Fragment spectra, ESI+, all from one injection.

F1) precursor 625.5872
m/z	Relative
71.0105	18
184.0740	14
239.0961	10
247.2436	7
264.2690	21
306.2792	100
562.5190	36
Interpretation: Best ion formula, uncertain: C38H77N2O4+. Elutes at 1121 s.
Possible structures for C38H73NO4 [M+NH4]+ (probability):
- 1-octadecanoyl-N-(acetyl)-sphing-4-enine, CCCCCCCCCCCCCC=CC(O)C(COC(=O)CCCCCCCCCCCCCCCCC)NC(C)=O 10%
- not listed 90%

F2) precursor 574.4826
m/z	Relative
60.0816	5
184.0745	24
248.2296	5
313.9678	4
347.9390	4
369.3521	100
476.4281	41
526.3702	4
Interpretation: Best ion formula, uncertain: C36H64NO4+. Elutes at 1121 s.

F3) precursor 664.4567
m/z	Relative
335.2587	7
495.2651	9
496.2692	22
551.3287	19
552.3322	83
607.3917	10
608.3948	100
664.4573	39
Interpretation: Precursor loses C4H8 to 608.3948. Best ion formula, uncertain: C42H64O4P+. What was isolated is the M+1 isotope of that ion. Elutes at 1123 s.

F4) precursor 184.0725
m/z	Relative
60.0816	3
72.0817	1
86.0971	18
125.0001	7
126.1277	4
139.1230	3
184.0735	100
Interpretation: Precursor loses C3H9N to 125.0001. Composition C5H15NO4P+; not identified further. Elutes at 1124 s.
Possible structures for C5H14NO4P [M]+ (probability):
- Phosphocholine, C[N+](C)(C)CCOP(=O)([O-])O 47%
- not listed 53%

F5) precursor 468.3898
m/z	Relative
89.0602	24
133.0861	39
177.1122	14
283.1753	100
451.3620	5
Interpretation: Tentatively Hexaethylene glycol monododecyl ether, CCCCCCCCCCCCOCCOCCOCCOCCOCCOCCO or a related isomer (C24H50O7, [M+NH4]+). Class: Organooxygen compounds. Elutes at 1131 s.
Possible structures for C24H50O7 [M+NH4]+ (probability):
- Hexaethylene glycol monododecyl ether, CCCCCCCCCCCCOCCOCCOCCOCCOCCOCCO 27%
- CCCCCCCCCCC(C)OCCOCCOCCOCCOCCOCCO (in silico) 4%
- CCCCCCCC(CCCC)OCCOCCOCCOCCOCCOCCO 3%
- not listed 66%

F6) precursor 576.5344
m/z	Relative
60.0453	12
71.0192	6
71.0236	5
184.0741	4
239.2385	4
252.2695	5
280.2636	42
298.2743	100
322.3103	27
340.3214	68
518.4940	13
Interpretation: Ranked ion formulas (unconfirmed): C37H70NO3+ (74% of fragment height). Top candidate: [M+H]+ of C37H69NO3. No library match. Elutes at 1134 s.

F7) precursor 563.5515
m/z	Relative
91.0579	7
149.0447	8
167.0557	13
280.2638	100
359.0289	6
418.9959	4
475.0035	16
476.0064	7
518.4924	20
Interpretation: By mass alone: 149.0447 C5H9O5+. Ranked ion formulas (unconfirmed): C36H71N2O2+ (37% of fragment height). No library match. Elutes at 1134 s.

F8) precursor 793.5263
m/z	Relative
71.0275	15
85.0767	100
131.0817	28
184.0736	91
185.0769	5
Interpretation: By mass alone: 131.0817 C5H11N2O2+, 85.0767 C4H9N2+. No confident formula. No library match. Elutes at 1134 s.

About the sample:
MS platform: Q Exactive
Method: reverse phase LC, Q Exactive, positive mode
Material: lipid standard mix
Run type: standard
Title: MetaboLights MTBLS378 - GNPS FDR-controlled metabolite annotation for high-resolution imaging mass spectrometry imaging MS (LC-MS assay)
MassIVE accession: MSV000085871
